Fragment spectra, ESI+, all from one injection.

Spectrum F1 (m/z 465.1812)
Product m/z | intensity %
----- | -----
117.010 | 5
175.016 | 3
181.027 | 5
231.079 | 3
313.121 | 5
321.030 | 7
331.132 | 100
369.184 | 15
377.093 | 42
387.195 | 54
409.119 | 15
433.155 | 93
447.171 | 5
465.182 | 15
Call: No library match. Ranked ion formulas (unconfirmed): C20H35O8P2+, score 0.80. Top candidate: [M+H]+ of C20H34O8P2. Precursor loses CH4O to 433.155, C4H8 to 409.119. RT 254 s.

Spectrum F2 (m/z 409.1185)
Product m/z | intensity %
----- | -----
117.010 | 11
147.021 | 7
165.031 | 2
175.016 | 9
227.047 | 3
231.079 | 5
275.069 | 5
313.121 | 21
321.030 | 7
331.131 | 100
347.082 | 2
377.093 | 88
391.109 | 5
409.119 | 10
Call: Likely metal adduct ion. (p = 0.80). RT 256 s.

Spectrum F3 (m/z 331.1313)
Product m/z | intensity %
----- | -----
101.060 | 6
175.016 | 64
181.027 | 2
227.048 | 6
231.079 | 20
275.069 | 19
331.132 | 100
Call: Ion formula probably C15H24O6P+. (p = 0.50). RT 257 s.
Structure candidates for C15H23O6P [M+H]+, most likely first: CCCCOP(=O)(OCC1(CO)COC1)Oc1ccccc1 (in silico) (15%) | not listed (85%)

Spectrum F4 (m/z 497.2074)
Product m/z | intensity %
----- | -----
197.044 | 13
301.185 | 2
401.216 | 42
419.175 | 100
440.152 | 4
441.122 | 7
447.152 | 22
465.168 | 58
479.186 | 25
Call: Ion formula probably C25H30ClN6O3+. A better scan would help confirm this. RT 258 s.

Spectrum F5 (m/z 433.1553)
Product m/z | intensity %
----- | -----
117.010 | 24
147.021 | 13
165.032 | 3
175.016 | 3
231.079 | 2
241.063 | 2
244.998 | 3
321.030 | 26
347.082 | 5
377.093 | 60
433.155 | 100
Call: Ion formula probably C19H31O7P2+. (p = 0.54). RT 261 s.
Structure candidates for C19H30O7P2 [M+H]+, most likely first: CC(C)(C)c1ccc(OP2(=O)OCC3(COP(=O)(O)C3)CO2)c(C(C)(C)C)c1 (in silico) (16%) | not listed (84%)

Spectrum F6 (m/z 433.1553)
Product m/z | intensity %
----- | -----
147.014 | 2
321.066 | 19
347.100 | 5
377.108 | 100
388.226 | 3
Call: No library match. Ranked ion formulas (unconfirmed): C28H21N2O3+, score 0.43; C20H25N4O5S+, score 0.11. RT 261 s.

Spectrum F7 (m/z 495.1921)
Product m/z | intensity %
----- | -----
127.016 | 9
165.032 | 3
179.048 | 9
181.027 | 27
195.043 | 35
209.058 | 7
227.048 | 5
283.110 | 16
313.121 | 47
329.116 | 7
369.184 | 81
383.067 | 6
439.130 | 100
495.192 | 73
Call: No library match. Ranked ion formulas (unconfirmed): C21H37O9P2+, score 0.83. Top candidate: [M+H]+ of C21H36O9P2. Precursor loses C4H8 to 439.130. RT 261 s.

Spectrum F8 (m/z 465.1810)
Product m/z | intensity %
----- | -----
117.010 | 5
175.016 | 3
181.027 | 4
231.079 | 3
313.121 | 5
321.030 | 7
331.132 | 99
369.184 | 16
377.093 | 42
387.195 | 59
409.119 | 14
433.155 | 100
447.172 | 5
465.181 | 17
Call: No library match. Ranked ion formulas (unconfirmed): C20H35O8P2+, score 0.81. Top candidate: [M+H]+ of C20H34O8P2. Precursor loses CH4O to 433.155, C4H8 to 409.119. RT 262 s.

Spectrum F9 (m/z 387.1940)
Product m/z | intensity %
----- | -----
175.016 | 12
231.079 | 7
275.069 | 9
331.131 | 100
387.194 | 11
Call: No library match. Ranked ion formulas (unconfirmed): C19H32O6P+, score 0.60; C24H28NaO3+, score 0.08. Precursor loses C4H8 to 331.131. RT 263 s.

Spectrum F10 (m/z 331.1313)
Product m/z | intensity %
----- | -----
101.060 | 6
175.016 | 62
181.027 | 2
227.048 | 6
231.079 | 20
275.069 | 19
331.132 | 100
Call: Ion formula probably C15H24O6P+. (p = 0.50). RT 265 s.
Structure candidates for C15H23O6P [M+H]+, most likely first: CCCCOP(=O)(OCC1(CO)COC1)Oc1ccccc1 (in silico) (15%) | not listed (85%)

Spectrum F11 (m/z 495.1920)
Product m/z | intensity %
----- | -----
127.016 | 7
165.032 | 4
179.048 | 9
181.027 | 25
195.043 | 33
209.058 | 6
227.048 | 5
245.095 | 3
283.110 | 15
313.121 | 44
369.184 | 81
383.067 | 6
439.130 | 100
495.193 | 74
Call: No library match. Ranked ion formulas (unconfirmed): C21H37O9P2+, score 0.84. Top candidate: [M+H]+ of C21H36O9P2. Precursor loses C4H8 to 439.130. RT 269 s.

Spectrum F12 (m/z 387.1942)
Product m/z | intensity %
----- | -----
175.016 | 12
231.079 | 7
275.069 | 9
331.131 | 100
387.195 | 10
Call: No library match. Ranked ion formulas (unconfirmed): C19H32O6P+, score 0.51. Precursor loses C4H8 to 331.131. RT 271 s.

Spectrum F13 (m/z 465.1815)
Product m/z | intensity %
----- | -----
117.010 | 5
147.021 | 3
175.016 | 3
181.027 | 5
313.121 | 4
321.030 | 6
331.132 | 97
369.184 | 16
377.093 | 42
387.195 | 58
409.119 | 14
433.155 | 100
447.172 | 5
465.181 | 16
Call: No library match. Ranked ion formulas (unconfirmed): C20H35O8P2+, score 0.70. Top candidate: [M+H]+ of C20H34O8P2. Precursor loses CH4O to 433.155, C4H8 to 409.119. RT 272 s.

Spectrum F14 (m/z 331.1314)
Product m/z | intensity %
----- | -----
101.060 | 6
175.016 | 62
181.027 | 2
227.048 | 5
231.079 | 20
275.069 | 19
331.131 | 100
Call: Ion formula probably C15H24O6P+. (p = 0.50). RT 274 s.
Structure candidates for C15H23O6P [M+H]+, most likely first: CCCCOP(=O)(OCC1(CO)COC1)Oc1ccccc1 (in silico) (15%) | not listed (85%)

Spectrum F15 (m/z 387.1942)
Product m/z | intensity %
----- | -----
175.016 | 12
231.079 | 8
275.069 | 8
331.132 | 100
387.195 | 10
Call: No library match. Ranked ion formulas (unconfirmed): C19H32O6P+, score 0.51. Top candidate: [M+H]+ of C19H31O6P. Precursor loses C4H8 to 331.132. RT 280 s.

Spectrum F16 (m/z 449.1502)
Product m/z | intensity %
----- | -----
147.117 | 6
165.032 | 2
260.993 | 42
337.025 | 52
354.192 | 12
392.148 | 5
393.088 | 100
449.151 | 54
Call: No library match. Formula: undetermined. Precursor loses C4H8 to 393.088. Small ions: 147.117 C11H15+. RT 281 s.

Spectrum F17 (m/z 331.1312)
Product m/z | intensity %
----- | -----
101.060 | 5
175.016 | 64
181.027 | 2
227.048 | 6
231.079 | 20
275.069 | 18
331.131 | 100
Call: Ion formula probably C15H24O6P+. (p = 0.50). RT 284 s.
Structure candidates for C15H23O6P [M+H]+, most likely first: CCCCOP(=O)(OCC1(CO)COC1)Oc1ccccc1 (in silico) (15%) | not listed (85%)

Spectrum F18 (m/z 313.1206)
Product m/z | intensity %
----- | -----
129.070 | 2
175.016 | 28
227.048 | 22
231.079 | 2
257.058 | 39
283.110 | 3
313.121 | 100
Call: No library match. Ranked ion formulas (unconfirmed): C15H22O5P+, score 0.70; C20H18NaO2+, score 0.13. Top candidate: [M+H]+ of C15H21O5P. Precursor loses C4H8 to 257.058. Small ions: 129.070 C10H9+. RT 286 s.

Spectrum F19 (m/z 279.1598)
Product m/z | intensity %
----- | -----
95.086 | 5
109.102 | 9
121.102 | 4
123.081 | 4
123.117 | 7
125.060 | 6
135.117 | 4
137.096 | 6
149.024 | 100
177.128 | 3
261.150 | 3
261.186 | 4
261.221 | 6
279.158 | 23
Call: C16H23O4+; most likely C16H22O4 as [M+H]+. No structure assigned. (p = 0.94). RT 294 s.
Structure candidates for C16H22O4 [M+H]+, most likely first: Dibutyl phthalate, CCCCOC(=O)c1ccccc1C(=O)OCCCC (30%) | Diisobutyl phthalate, CC(C)COC(=O)c1ccccc1C(=O)OCC(C)C (7%) | MEHP, CCCCC(CC)COC(=O)c1ccccc1C(=O)O (5%) | not listed (58%)

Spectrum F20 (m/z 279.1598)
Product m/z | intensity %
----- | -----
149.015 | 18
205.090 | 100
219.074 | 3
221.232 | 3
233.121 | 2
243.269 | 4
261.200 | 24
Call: Composition C16H23O4+; not identified further. A better scan would help confirm this. Some main peaks are unassigned, so the spectrum may be mixed. RT 295 s.

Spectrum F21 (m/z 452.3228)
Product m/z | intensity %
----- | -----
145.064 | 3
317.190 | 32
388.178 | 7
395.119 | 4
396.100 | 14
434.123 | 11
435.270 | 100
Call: Composition C22H46NO8+; not identified further. A better scan would help confirm this. Some main peaks are unassigned, so the spectrum may be mixed. RT 296 s.

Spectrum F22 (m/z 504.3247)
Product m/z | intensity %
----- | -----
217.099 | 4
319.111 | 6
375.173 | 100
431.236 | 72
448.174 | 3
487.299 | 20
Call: Ion formula probably C29H47NO4P+. (p = 0.59). RT 298 s.
Structure candidates for C29H43O4P [M+NH4]+, most likely first: CC(C)(C)c1cc2c(c(C(C)(C)C)c1)OP(=O)(O)Oc1c(cc(C(C)(C)C)cc1C(C)(C)C)C2 (47%) | not listed (53%)

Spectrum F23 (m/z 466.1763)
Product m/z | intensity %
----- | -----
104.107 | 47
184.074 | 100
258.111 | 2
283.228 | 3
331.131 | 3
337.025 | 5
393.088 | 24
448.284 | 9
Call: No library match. Ranked ion formulas (unconfirmed): C19H34NO8P2+, score 0.16; C24H30NNaO5P+, score 0.10. Small ions: 104.107 C5H14NO+. RT 302 s.

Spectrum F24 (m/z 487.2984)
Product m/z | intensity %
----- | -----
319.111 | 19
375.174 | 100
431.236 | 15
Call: Tentatively CC(C)(C)c1cc2c(c(C(C)(C)C)c1)OP(=O)(O)Oc1c(cc(C(C)(C)C)cc1C(C)(C)C)C2 (C29H43O4P, [M+H]+). (p = 0.54). RT 308 s.
Structure candidates for C29H43O4P [M+H]+, most likely first: CC(C)(C)c1cc2c(c(C(C)(C)C)c1)OP(=O)(O)Oc1c(cc(C(C)(C)C)cc1C(C)(C)C)C2 (54%) | CC(C)(C)c1ccc2c(C(C)(C)C)c1Cc1c(C(C)(C)C)ccc(c1C(C)(C)C)OP(=O)(O)O2 (4%) | COP1(=O)Oc2c(cc(C(C)(C)C)cc2C(C)(C)C)-c2cc(C(C)(C)C)cc(C(C)(C)C)c2O1 (4%) | CC(C)(C)c1cc2c(c(C(C)(C)C)c1)Cc1c(cc(C(C)(C)C)cc1C(C)(C)C)OP(=O)(O)O2 (4%) | not listed (34%)

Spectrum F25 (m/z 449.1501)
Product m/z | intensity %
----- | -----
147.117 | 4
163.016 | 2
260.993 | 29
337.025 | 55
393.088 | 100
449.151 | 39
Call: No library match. Ranked ion formulas (unconfirmed): C19H31O8P2+, score 0.38. Precursor loses C4H8 to 393.088. RT 309 s.

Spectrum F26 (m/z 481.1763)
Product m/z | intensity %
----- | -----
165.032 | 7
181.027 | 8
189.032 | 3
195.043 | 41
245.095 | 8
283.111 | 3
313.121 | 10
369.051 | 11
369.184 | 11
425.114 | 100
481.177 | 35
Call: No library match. Ranked ion formulas (unconfirmed): C20H35O9P2+, score 0.38; C25H31NaO6P+, score 0.17. Precursor loses C4H8 to 425.114. RT 312 s.

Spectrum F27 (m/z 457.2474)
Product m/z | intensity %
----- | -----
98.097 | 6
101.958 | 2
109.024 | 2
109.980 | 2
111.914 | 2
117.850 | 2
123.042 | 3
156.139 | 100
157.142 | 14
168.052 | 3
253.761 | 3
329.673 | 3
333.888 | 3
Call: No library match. Formula: undetermined. Small ions: 156.139 C9H18NO+, 98.097 C6H12N+. RT 316 s.

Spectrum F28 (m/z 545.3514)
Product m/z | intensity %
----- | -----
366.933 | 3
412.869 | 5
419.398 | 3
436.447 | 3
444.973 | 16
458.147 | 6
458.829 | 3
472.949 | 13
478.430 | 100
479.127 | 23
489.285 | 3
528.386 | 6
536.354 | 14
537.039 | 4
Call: Ion formula probably C31H50N2O4P+. Another ion of the same compound would help confirm this. Some main peaks are unassigned, so the spectrum may be mixed. RT 317 s.

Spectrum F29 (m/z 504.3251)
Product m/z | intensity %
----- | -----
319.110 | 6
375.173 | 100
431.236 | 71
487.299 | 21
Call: Ion formula probably C29H47NO4P+. (p = 0.59). RT 317 s.
Structure candidates for C29H43O4P [M+NH4]+, most likely first: CC(C)(C)c1cc2c(c(C(C)(C)C)c1)OP(=O)(O)Oc1c(cc(C(C)(C)C)cc1C(C)(C)C)C2 (47%) | not listed (53%)

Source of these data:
Mass spectrometer: LTQ Velos ETD
Run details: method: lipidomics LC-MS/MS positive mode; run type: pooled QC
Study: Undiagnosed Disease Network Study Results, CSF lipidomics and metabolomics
Tags: metabolomics, lipidomics, rare disease, undiagnosed diseases, cerebrospinal fluid
